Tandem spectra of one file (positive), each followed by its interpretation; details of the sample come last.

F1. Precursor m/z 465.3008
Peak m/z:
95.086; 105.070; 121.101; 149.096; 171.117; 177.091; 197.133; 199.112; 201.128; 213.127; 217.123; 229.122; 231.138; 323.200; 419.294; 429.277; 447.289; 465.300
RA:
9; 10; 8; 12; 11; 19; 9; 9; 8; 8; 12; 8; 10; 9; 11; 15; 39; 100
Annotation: Ion formula probably C30H41O4+. RT = 5.9 min.
Peak assignments: 465.300 C30H41O4+ precursor; 447.289 C30H39O3+; 419.294 C29H39O2+; 323.200 C22H27O2+; 231.138 C15H19O2+; 229.122 C15H17O2+; 217.123 C14H17O2+; 213.127 C15H17O+; 201.128 C14H17O+; 199.112 C14H15O+; 197.133 C15H17+; 177.091 C11H13O2+; 171.117 C13H15+; 149.096 C10H13O+; 105.070 C8H9+; 95.086 C7H11+

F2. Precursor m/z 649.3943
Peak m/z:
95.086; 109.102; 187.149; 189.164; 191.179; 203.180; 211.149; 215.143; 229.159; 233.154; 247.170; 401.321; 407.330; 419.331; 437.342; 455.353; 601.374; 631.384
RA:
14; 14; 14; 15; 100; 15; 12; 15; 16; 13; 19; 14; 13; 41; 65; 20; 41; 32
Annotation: Ion C36H57O10+, likely [M+H]+ of C36H56O10; structure open. RT = 6.0 min.
Peak assignments: 631.384 C36H55O9+; 601.374 C35H53O8+; 455.353 C30H47O3+; 437.342 C30H45O2+; 419.331 C30H43O+; 407.330 C29H43O+; 247.170 C16H23O2+; 233.154 C15H21O2+; 229.159 C16H21O+; 215.143 C15H19O+; 211.149 C16H19+; 203.180 C15H23+; 191.179 C14H23+; 189.164 C14H21+; 187.149 C14H19+; 109.102 C8H13+; 95.086 C7H11+

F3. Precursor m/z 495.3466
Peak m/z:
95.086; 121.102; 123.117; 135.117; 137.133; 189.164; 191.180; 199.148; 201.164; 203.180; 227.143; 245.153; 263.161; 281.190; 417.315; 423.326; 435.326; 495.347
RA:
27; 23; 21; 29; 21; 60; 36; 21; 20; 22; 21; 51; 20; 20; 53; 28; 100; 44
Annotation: Ion formula probably C30H48NaO4+. Class: Prenol lipids. Another ion of the same compound would help confirm this. RT = 6.0 min.
Peak assignments: 495.347 C30H48NaO4+ precursor; 423.326 C29H43O2+; 281.190 C20H25O+; 245.153 C16H21O2+; 227.143 C16H19O+; 203.180 C15H23+; 201.164 C15H21+; 199.148 C15H19+; 191.180 C14H23+; 189.164 C14H21+; 137.133 C10H17+; 123.117 C9H15+; 95.086 C7H11+

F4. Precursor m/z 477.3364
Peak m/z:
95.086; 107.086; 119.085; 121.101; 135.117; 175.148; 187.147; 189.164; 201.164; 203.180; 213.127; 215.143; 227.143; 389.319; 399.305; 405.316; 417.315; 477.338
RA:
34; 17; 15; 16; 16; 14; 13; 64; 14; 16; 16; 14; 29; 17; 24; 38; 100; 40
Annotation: Ion formula probably C32H45O3+. RT = 6.0 min.
Peak assignments: 477.338 C32H45O3+ precursor; 417.315 C30H41O+; 405.316 C29H41O+; 399.305 C30H39+; 389.319 C29H41+; 227.143 C16H19O+; 215.143 C15H19O+; 213.127 C15H17O+; 203.180 C15H23+; 201.164 C15H21+; 189.164 C14H21+; 175.148 C13H19+; 119.085 C9H11+; 107.086 C8H11+; 95.086 C7H11+

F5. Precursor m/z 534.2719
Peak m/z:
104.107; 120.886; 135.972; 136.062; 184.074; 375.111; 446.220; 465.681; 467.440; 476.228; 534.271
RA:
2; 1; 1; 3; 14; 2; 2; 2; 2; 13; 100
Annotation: Fragments with one fitting formula: 136.062 C5H6N5+, 104.107 C5H14NO+. Commonly read as 136.062 (protonated adenine), though other structures fit. No formula scored well. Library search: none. RT = 6.3 min

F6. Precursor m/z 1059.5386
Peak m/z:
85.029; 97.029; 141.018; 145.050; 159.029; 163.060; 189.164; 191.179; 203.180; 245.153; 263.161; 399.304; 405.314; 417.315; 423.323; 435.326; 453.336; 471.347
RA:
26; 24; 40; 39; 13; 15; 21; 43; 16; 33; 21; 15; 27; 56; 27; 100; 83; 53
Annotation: [M+H]+ of C52H82O22; a weak lead is CC=C(C)C(=O)OC1C(O)C(C)(C)CC2C3=CCC4C5(C)CCC(OC6OC(C(=O)O)C(O)C(OC7OCC(O)C(O)C7O)C6OC6OC(CO)C(O)C(O)C6O)C(C)(C)C5CCC4(C)C3(C)C(O)C(O)C21CO or something close to it. RT = 6.4 min.
Peak assignments: 471.347 C30H47O4+; 453.336 C30H45O3+; 435.326 C30H43O2+; 417.315 C30H41O+; 405.314 C29H41O+; 399.304 C30H39+; 245.153 C16H21O2+; 203.180 C15H23+; 191.179 C14H23+; 189.164 C14H21+; 163.060 C6H11O5+; 159.029 C6H7O5+; 145.050 C6H9O4+; 141.018 C6H5O4+; 97.029 C5H5O2+; 85.029 C4H5O2+

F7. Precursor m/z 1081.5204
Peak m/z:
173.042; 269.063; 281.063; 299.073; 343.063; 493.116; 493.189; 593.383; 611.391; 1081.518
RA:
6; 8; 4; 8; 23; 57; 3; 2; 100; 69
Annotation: [M+Na]+ of C52H82O22; a weak lead is Eryngioside 94A, CC=C(C)C(=O)OC1C(O)C2(CO)C(CC1(C)C)C1=CCC3C4(C)CCC(OC5OC(C(=O)O)C(O)C(OC6OCC(O)C(O)C6O)C5OC5OC(CO)C(O)C(O)C5O)C(C)(C)C4CCC3(C)C1(C)C(O)C2O or something close to it. RT = 6.4 min.
Peak assignments: 1081.518 C52H82NaO22+ precursor; 611.391 C35H56NaO7+; 493.116 C17H26NaO15+; 343.063 C12H16NaO10+; 299.073 C11H16NaO8+; 281.063 C11H14NaO7+; 269.063 C10H14NaO7+; 173.042 C5H10NaO5+

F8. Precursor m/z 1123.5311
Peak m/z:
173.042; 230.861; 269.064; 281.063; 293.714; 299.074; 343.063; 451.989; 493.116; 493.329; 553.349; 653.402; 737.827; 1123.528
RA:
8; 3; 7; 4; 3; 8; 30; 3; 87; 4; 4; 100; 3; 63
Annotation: [M+Na]+ of C54H84O23; a weak lead is Escin IIa, CC=C(C)C(=O)OC1C(OC(C)=O)C2(CO)C(O)CC3(C)C(=CCC4C5(C)CCC(OC6OC(C(=O)O)C(OC7OC(CO)C(O)C(O)C7O)C(O)C6OC6OCC(O)C(O)C6O)C(C)(CO)C5CCC43C)C2CC1(C)C or something close to it. Class: Prenol lipids. RT = 6.6 min.
Candidates for C54H84O23 [M+Na]+, with the chance of each: Sodium aescinate, CC(=O)OC(C)C(C)C(=O)OCC12C3CC4(C)C(=CCC5C6(C)CCC(OC7OC(C(=O)O)C(OC8OC(CO)C(O)C(O)C8O)C(O)C7OC7OCC(O)C(O)C7O)C(C)(CO)C6CCC54C)C1CC(C)(C)C(O3)C2O: 21%; Escin IIa, CC=C(C)C(=O)OC1C(OC(C)=O)C2(CO)C(O)CC3(C)C(=CCC4C5(C)CCC(OC6OC(C(=O)O)C(OC7OC(CO)C(O)C(O)C7O)C(O)C6OC6OCC(O)C(O)C6O)C(C)(CO)C5CCC43C)C2CC1(C)C: 8%; Aesculioside IIIa, CC=C(C)C(=O)OC1C(O)C2(COC(C)=O)C(O)CC3(C)C(=CCC4C5(C)CCC(OC6OC(C(=O)O)C(O)C(OC7OC(CO)C(O)C7O)C6OC6OC(CO)C(O)C(O)C6O)C(C)(CO)C5CCC43C)C2CC1(C)C: 6%; none of these: 65%
Peak assignments: 1123.528 C54H84NaO23+ precursor; 493.116 C17H26NaO15+; 343.063 C12H16NaO10+; 299.074 C11H16NaO8+; 269.064 C10H14NaO7+; 173.042 C5H10NaO5+

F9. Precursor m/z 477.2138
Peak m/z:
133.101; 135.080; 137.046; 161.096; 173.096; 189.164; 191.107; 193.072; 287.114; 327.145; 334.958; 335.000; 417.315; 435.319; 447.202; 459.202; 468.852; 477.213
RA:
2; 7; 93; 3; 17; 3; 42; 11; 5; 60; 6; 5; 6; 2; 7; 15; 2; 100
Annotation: Ion C26H29N4O5+, likely [M+H]+ of C26H28N4O5; structure open. RT = 6.7 min.
Peak assignments: 477.213 C26H29N4O5+ precursor; 459.202 C26H27N4O4+; 447.202 C25H27N4O4+; 327.145 C17H19N4O3+; 287.114 C14H15N4O3+; 193.072 C8H9N4O2+; 191.107 C12H15O2+; 173.096 C12H13O+; 137.046 C5H5N4O+; 135.080 C9H11O+

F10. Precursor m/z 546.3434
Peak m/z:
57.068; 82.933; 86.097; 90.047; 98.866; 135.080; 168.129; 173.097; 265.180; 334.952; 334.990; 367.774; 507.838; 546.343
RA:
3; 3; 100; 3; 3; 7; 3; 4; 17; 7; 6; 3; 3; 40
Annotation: Ion formula probably C31H48NO7+. RT = 6.7 min.
Peak assignments: 546.343 C31H48NO7+ precursor; 265.180 C16H25O3+; 173.097 C12H13O+; 135.080 C9H11O+; 86.097 C5H12N+

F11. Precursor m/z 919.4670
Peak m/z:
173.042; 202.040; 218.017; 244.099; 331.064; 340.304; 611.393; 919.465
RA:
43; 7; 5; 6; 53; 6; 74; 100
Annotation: Ion formula probably C46H72NaO17+. RT = 6.7 min.
Candidates for C46H72O17 [M+Na]+, with the chance of each: Aesculioside IId, CC=C(C)C(=O)OC1C(O)C2(CO)C(O)CC3(C)C(=CCC4C5(C)CCC(OC6OC(C(=O)O)C(O)C(OC7OC(CO)C(O)C7O)C6O)C(C)(CO)C5CCC43C)C2CC1(C)C: 20%; Momordin Ie, CC1(C)CCC2(C(=O)O)CCC3(C)C(=CCC4C5(C)CCC(OC6OC(C(=O)O)C(O)C(OC7OCC(O)C(O)C7O)C6OC6OCC(O)C(O)C6O)C(C)(C)C5CCC43C)C2C1: 11%; CC1(C)CCC2(C(=O)O)CCC3(C)C(=CCC4C5(C)CCC(OC6OCC(O)C(O)C6OC6OCC(O)C(OC7OC(C(=O)O)C(O)C(O)C7O)C6O)C(C)(C)C5CCC43C)C2C1 (in silico): 4%; none of these: 65%
Peak assignments: 919.465 C46H72NaO17+ precursor; 331.064 C11H16NaO10+; 173.042 C5H10NaO5+

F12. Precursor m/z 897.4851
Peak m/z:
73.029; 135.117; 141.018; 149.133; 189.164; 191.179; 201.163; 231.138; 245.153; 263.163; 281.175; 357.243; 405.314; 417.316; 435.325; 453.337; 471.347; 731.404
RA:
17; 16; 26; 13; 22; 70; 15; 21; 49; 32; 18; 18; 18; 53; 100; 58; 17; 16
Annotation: Ion formula probably C46H73O17+. Class: Prenol lipids. RT = 6.7 min.
Candidates for C46H72O17 [M+H]+, with the chance of each: Aesculioside IId, CC=C(C)C(=O)OC1C(O)C2(CO)C(O)CC3(C)C(=CCC4C5(C)CCC(OC6OC(C(=O)O)C(O)C(OC7OC(CO)C(O)C7O)C6O)C(C)(CO)C5CCC43C)C2CC1(C)C: 13%; none of these: 87%
Peak assignments: 471.347 C30H47O4+; 453.337 C30H45O3+; 435.325 C30H43O2+; 417.316 C30H41O+; 405.314 C29H41O+; 357.243 C23H33O3+; 281.175 C16H25O4+; 245.153 C16H21O2+; 231.138 C15H19O2+; 201.163 C15H21+; 191.179 C14H23+; 189.164 C14H21+; 149.133 C11H17+; 141.018 C6H5O4+; 73.029 C3H5O2+

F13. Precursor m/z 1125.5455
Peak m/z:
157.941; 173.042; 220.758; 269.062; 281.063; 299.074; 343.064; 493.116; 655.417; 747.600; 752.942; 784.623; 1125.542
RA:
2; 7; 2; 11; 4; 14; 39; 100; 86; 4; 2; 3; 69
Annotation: Ion formula probably C54H86NaO23+. Class: Prenol lipids. RT = 6.7 min.
Candidates for C54H86O23 [M+Na]+, with the chance of each: Cyaonoside A, CC1OC(OC2C(O)C(C(=O)O)OC(OC3CCC4(C)C(CCC5(C)C4CC=C4C6CC(C)(C)CCC6(C(=O)OC6OC(CO)C(O)C(O)C6O)CCC45C)C3(C)C)C2OC2OC(CO)C(O)C(O)C2O)C(O)C(O)C1O: 26%; CC1OC(OC2C(OC3C(OC4CCC5(C)C(CCC6(C)C5CC=C5C7CC(C)(C)CCC7(C(=O)OC7OC(CO)C(O)C(O)C7O)CCC56C)C4(C)C)OC(C(=O)O)C(O)C3O)OC(CO)C(O)C2O)C(O)C(O)C1O: 4%; CC1OC(OC2C(OC3CCC4(C)C(CCC5(C)C4CC=C4C6CC(C)(C)CCC6(C(=O)OC6OC(CO)C(O)C(O)C6O)CCC45C)C3(C)C)OC(C(=O)O)C(O)C2OC2OC(CO)C(O)C(O)C2O)C(O)C(O)C1O: 4%; CC1OC(OC2C(C(=O)O)OC(OC3CCC4(C)C(CCC5(C)C4CC=C4C6CC(C)(C)CCC6(C(=O)OC6OC(CO)C(O)C(O)C6O)CCC45C)C3(C)C)C(OC3OC(CO)C(O)C(O)C3O)C2O)C(O)C(O)C1O: 4%; CC1OC(OC2C(O)C(CO)OC(OC3C(OC4CCC5(C)C(CCC6(C)C5CC=C5C7CC(C)(C)CCC7(C(=O)OC7OC(CO)C(O)C(O)C7O)CCC56C)C4(C)C)OC(C(=O)O)C(O)C3O)C2O)C(O)C(O)C1O: 3%; none of these: 59%
Peak assignments: 1125.542 C54H86NaO23+ precursor; 655.417 C37H60NaO8+; 493.116 C17H26NaO15+; 343.064 C12H16NaO10+; 299.074 C11H16NaO8+; 281.063 C11H14NaO7+; 173.042 C5H10NaO5+

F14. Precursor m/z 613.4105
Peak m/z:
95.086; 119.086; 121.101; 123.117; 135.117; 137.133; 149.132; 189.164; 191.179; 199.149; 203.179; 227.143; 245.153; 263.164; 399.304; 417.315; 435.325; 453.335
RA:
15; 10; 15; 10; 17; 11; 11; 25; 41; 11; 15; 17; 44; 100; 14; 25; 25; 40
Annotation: Ion C37H57O7+, likely [M+H]+ of C37H56O7; structure open. RT = 6.8 min.
Peak assignments: 453.335 C30H45O3+; 435.325 C30H43O2+; 417.315 C30H41O+; 263.164 C16H23O3+; 245.153 C16H21O2+; 227.143 C16H19O+; 203.179 C15H23+; 199.149 C15H19+; 191.179 C14H23+; 189.164 C14H21+; 149.132 C11H17+; 137.133 C10H17+; 123.117 C9H15+; 119.086 C9H11+; 95.086 C7H11+

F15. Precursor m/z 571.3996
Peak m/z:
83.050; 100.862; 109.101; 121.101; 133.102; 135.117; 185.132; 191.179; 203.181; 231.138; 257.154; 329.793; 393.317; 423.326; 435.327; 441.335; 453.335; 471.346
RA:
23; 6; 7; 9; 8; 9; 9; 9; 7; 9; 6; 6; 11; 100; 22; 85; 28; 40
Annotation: Ion formula probably C35H55O6+. Class: Prenol lipids. RT = 6.8 min.
Peak assignments: 471.346 C30H47O4+; 453.335 C30H45O3+; 441.335 C29H45O3+; 435.327 C30H43O2+; 423.326 C29H43O2+; 393.317 C28H41O+; 257.154 C17H21O2+; 231.138 C15H19O2+; 203.181 C15H23+; 191.179 C14H23+; 185.132 C14H17+; 133.102 C10H13+; 109.101 C8H13+; 83.050 C5H7O+

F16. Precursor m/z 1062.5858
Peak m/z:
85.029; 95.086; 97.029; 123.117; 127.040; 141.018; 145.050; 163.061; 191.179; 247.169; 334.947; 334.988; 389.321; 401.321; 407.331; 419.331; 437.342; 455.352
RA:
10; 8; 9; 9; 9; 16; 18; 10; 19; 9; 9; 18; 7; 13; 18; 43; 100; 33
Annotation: Ion C52H88NO21+, likely [M+NH4]+ of C52H84O21; structure open. Class: Prenol lipids. RT = 6.9 min.
Candidates for C52H84O21 [M+NH4]+, with the chance of each: tarasaponin VII, CC1(C)CCC2(C(=O)OC3OC(CO)C(O)C(O)C3O)CCC3(C)C(=CCC4C5(C)CCC(OC6OCC(O)C(OC7OC(CO)C(O)C(O)C7O)C6OC6OCC(O)C(O)C6O)C(C)(C)C5CCC43C)C2C1: 19%; CC1OC(OC2C(OC(=O)C34CCC(C)(C)CC3C3=CCC5C6(C)CCC(OC7OCC(O)C(O)C7O)C(C)(CO)C6CCC5(C)C3(C)CC4)OC(COC3OCC(O)C(O)C3O)C(O)C2O)C(O)C(O)C1O: 6%; CCC(C)C(=O)OCC12C(O)CC(C)(C)CC1C1=CCC3C4(C)CCC(OC5OC(C(=O)O)C(O)C(OC6OCC(O)C(O)C6O)C5OC5OC(CO)C(O)C(O)C5O)C(C)(C)C4CCC3(C)C1(C)C(O)C2O: 5%; CC1OC(OC2C(OC3CCC4(C)C(CCC5(C)C4CC=C4C6CC(C)(C)CCC6(C(=O)OC6OC(CO)C(O)C(O)C6O)CCC45C)C3(C)CO)OCC(O)C2O)C(O)C(OC2OCC(O)C(O)C2O)C1O: 5%; none of these: 65%
Peak assignments: 455.352 C30H47O3+; 437.342 C30H45O2+; 419.331 C30H43O+; 407.331 C29H43O+; 401.321 C30H41+; 389.321 C29H41+; 334.988 C10H7O13+; 247.169 C16H23O2+; 191.179 C14H23+; 163.061 C6H11O5+; 145.050 C6H9O4+; 141.018 C6H5O4+; 127.040 C6H7O3+; 123.117 C9H15+; 97.029 C5H5O2+; 95.086 C7H11+; 85.029 C4H5O2+

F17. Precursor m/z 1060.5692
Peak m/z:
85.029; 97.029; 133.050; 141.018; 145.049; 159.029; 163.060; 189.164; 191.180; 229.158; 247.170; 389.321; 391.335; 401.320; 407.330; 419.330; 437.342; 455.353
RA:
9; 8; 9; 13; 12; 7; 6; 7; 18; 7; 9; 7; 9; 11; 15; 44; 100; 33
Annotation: [M+NH4]+ of C52H82O21; a weak lead is CC=C(C)C(=O)OC1CC(C)(C)CC2C3=CCC4C5(C)CCC(OC6OC(C(=O)O)C(O)C(OC7OCC(O)C(O)C7O)C6OC6OC(CO)C(O)C(O)C6O)C(C)(C)C5CCC4(C)C3(C)C(O)C(O)C12CO or something close to it. RT = 6.9 min.
Peak assignments: 455.353 C30H47O3+; 437.342 C30H45O2+; 419.330 C30H43O+; 407.330 C29H43O+; 401.320 C30H41+; 391.335 C29H43+; 389.321 C29H41+; 247.170 C16H23O2+; 229.158 C16H21O+; 191.180 C14H23+; 189.164 C14H21+; 163.060 C6H11O5+; 159.029 C6H7O5+; 145.049 C6H9O4+; 141.018 C6H5O4+; 133.050 C5H9O4+; 97.029 C5H5O2+; 85.029 C4H5O2+

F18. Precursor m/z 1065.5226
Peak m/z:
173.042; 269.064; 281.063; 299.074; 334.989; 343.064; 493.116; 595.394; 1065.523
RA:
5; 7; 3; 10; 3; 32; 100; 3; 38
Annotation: Ion C52H82NaO21+, likely [M+Na]+ of C52H82O21; structure open. RT = 6.9 min.
Candidates for C52H82O21 [M+Na]+, with the chance of each: CC=C(C)C(=O)OC1CC(C)(C)CC2C3=CCC4C5(C)CCC(OC6OC(C(=O)O)C(O)C(OC7OCC(O)C(O)C7O)C6OC6OC(CO)C(O)C(O)C6O)C(C)(C)C5CCC4(C)C3(C)C(O)C(O)C12CO: 14%; none of these: 86%
Peak assignments: 1065.523 C52H82NaO21+ precursor; 493.116 C17H26NaO15+; 343.064 C12H16NaO10+; 299.074 C11H16NaO8+; 269.064 C10H14NaO7+; 173.042 C5H10NaO5+

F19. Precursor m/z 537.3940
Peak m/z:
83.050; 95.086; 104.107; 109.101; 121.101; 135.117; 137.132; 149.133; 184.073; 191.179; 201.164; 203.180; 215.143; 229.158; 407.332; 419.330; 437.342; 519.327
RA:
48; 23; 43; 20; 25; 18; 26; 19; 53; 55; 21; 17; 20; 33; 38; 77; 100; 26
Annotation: Fragments with one fitting formula: 149.133 C11H17+, 137.132 C10H17+, 109.101 C8H13+, 104.107 C5H14NO+, 95.086 C7H11+, 83.050 C5H7O+. Commonly read as 104.107 (choline), though other structures fit. No formula scored well. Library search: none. RT = 6.9 min

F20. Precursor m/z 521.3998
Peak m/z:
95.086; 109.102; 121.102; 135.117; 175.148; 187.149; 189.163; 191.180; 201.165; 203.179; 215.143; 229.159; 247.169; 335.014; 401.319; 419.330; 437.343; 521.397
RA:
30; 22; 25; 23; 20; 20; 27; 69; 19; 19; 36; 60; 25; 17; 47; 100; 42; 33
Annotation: [M+H-2H2O]+ of C35H56O5; a weak lead is CCC(C)C(=O)OC1CC(C)(C)CC2C3=CCC4C5(C)CCC(O)C(C)(C)C5CCC4(C)C3(C)CC(O)C12C=O or something close to it. Class: Prenol lipids. RT = 7.2 min.
Candidates for C35H56O5 [M+H-2H2O]+, with the chance of each: CCC(C)C(=O)OC1CC(C)(C)CC2C3=CCC4C5(C)CCC(O)C(C)(C)C5CCC4(C)C3(C)CC(O)C12C=O: 31%; none of these: 69%
Peak assignments: 521.397 C35H53O3+ precursor; 437.343 C30H45O2+; 419.330 C30H43O+; 401.319 C30H41+; 247.169 C16H23O2+; 229.159 C16H21O+; 215.143 C15H19O+; 203.179 C15H23+; 201.165 C15H21+; 191.180 C14H23+; 189.163 C14H21+; 187.149 C14H19+; 175.148 C13H19+; 109.102 C8H13+; 95.086 C7H11+

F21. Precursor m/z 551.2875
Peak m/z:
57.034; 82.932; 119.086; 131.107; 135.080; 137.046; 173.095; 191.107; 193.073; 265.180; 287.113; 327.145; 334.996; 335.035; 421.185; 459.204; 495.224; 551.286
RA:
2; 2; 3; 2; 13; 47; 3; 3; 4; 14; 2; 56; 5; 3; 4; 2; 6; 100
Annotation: Precursor loses C4H8 to 495.224. Fragments with one fitting formula: 137.046 C5H5N4O+. No formula scored well. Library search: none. RT = 7.3 min

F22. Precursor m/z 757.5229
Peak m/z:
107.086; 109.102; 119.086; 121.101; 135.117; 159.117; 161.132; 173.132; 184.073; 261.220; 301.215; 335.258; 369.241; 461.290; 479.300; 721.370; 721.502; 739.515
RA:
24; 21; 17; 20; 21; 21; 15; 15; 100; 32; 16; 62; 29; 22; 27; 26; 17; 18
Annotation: Precursor loses H2O to 739.515, 2 H2O to 721.502. Tentative formulas, best first: C45H73O9+ (score 0.73, explains 89%). If right, neutral C45H72O9, [M+H]+. If C45H73O9+: fragment formulas: 739.515 C45H71O8+, 721.502 C45H69O7+, 479.300 C27H43O7+, 461.290 C27H41O6+, 335.258 C21H35O3+, 301.215 C20H29O2+, 261.220 C18H29O+, 173.132 C13H17+, 161.132 C12H17+, 159.117 C12H15+, 119.086 C9H11+, 109.102 C8H13+, 107.086 C8H11+. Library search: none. RT = 7.5 min

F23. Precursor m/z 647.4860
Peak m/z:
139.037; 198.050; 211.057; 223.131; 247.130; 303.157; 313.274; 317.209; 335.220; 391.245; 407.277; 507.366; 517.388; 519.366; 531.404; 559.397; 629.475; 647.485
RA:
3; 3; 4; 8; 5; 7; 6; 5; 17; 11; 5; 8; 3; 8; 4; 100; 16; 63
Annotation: Ion C37H68NaO7+, likely [M+Na]+ of C37H68O7; structure open. RT = 8.3 min.
Peak assignments: 647.485 C37H68NaO7+ precursor; 629.475 C37H66NaO6+; 559.397 C32H56NaO6+; 519.366 C29H52NaO6+; 407.277 C22H40NaO5+; 391.245 C21H36NaO5+; 335.220 C18H32NaO4+; 317.209 C18H30NaO3+; 313.274 C19H37O3+; 303.157 C16H24NaO4+; 247.130 C13H20NaO3+; 223.131 C11H20NaO3+; 211.057 C8H12NaO5+

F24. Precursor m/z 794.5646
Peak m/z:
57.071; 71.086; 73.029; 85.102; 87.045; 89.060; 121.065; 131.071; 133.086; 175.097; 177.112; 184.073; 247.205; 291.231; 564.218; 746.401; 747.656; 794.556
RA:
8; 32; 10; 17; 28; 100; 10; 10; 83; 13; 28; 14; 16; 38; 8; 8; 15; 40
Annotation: Fragments with one fitting formula: 131.071 C6H11O3+, 121.065 C8H9O+, 89.060 C4H9O2+, 87.045 C4H7O2+, 85.102 C6H13+, 73.029 C3H5O2+, 71.086 C5H11+, 57.071 C4H9+. Commonly read as 89.060 (polyethylene glycol unit), though other structures fit. No formula scored well. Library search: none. RT = 8.5 min

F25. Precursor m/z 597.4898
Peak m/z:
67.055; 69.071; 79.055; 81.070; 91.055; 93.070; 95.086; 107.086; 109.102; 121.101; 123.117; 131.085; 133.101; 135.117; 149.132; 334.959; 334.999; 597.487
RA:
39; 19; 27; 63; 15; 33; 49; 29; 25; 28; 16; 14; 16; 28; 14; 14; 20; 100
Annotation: Ion formula probably C39H65O4+. RT = 8.5 min.
Peak assignments: 597.487 C39H65O4+ precursor; 149.132 C11H17+; 133.101 C10H13+; 131.085 C10H11+; 123.117 C9H15+; 109.102 C8H13+; 107.086 C8H11+; 95.086 C7H11+; 93.070 C7H9+; 91.055 C7H7+; 81.070 C6H9+; 79.055 C6H7+; 69.071 C5H9+; 67.055 C5H7+

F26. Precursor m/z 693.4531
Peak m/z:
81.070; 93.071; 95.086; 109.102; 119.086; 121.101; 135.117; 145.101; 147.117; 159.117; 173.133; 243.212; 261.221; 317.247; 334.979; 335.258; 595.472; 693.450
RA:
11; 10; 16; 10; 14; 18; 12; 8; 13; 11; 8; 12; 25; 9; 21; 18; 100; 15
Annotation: A weak lead: PA 36:6, C39H65O8P, [M+H]+. A better scan would help confirm this. RT = 8.5 min.
Peak assignments: 693.450 C39H66O8P+ precursor; 595.472 C39H63O4+; 335.258 C21H35O3+; 317.247 C21H33O2+; 261.221 C18H29O+; 243.212 C18H27+; 173.133 C13H17+; 159.117 C12H15+; 147.117 C11H15+; 145.101 C11H13+; 119.086 C9H11+; 109.102 C8H13+; 95.086 C7H11+; 93.071 C7H9+; 81.070 C6H9+

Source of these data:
Sample origin: Eryngium yuccifolium
MS platform: Orbitrap Fusion
Sample: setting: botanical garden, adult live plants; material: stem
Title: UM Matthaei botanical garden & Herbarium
